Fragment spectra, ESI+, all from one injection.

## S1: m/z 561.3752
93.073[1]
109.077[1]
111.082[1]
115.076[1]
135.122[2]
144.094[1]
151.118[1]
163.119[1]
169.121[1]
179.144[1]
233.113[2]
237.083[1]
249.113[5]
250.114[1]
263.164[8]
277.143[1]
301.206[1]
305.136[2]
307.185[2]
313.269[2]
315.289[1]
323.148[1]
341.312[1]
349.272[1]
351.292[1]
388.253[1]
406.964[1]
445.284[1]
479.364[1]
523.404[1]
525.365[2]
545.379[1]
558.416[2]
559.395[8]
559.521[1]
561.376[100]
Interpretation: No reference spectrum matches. No formula scored well. By mass alone: 115.076 C6H11O2+, 109.077 C6H9N2+. tR 507 s.

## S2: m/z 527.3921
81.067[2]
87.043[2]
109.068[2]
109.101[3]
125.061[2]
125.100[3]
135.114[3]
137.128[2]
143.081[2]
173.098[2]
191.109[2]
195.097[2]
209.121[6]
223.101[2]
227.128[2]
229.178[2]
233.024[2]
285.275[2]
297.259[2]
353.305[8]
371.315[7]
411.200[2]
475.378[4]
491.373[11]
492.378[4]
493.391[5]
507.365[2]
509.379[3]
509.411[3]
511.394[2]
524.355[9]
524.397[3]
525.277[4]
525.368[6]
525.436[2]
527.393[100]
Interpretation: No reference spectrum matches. No formula scored well. Neutral losses: H2O to 509.379, 2 H2O to 491.373. By mass alone: 125.061 C7H9O2+, 109.101 C8H13+, 87.043 C4H7O2+. tR 511 s.

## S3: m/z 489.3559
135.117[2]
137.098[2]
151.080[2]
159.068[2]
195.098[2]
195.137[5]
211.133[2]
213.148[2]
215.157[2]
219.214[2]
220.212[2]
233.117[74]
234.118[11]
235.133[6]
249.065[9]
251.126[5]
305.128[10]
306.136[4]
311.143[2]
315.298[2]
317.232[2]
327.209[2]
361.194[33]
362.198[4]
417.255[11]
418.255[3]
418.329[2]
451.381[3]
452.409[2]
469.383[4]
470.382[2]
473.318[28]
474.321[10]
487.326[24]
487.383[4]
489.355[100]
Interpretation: Ion formula C28H50NaO5+; adduct and structure open. This scan alone may not settle the call. tR 523 s.

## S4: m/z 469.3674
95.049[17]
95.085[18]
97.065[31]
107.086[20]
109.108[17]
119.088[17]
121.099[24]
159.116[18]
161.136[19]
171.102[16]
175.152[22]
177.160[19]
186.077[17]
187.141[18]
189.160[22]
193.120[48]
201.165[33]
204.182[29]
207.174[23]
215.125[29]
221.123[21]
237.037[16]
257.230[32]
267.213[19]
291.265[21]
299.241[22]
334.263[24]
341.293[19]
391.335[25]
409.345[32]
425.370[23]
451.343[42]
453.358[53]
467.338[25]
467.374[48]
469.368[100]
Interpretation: Tentative composition C31H49O3+. Much of the strong signal is not assigned to this ion. tR 501 s.

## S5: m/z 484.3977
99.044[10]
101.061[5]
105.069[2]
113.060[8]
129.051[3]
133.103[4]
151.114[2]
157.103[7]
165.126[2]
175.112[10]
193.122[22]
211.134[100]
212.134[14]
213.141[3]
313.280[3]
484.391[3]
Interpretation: Likely formula C28H50O5 ([M+NH4]+, ion C28H54NO5+). Estimated probability 0.83. tR 522 s.

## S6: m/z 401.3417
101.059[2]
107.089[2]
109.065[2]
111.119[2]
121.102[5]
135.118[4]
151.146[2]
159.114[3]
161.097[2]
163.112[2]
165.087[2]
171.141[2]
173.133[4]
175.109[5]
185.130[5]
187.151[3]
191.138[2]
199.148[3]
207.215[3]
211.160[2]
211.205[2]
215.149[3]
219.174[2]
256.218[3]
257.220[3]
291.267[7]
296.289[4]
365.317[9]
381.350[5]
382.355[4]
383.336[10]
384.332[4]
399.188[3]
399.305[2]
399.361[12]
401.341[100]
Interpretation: Tentative composition C27H45O2+. tR 508 s.

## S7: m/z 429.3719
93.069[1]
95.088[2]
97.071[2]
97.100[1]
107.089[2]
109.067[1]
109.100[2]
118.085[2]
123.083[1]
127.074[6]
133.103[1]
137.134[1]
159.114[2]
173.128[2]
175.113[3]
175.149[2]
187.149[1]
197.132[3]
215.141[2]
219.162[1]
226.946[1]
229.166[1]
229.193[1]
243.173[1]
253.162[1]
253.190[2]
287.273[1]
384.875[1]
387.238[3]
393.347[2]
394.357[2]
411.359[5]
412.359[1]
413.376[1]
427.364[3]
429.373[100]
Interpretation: Fragment formulas: 411.359 C29H47O+, 175.113 C12H15O+. Ion formula C29H49O2+; adduct and structure open. tR 543 s.

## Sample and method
Organism listed for the study: Homo sapiens
Instrument: maXis
Preparation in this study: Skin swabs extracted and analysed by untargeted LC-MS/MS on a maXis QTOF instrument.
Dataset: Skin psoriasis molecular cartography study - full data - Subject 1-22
Tags: Skin, Psoriasis
Accession: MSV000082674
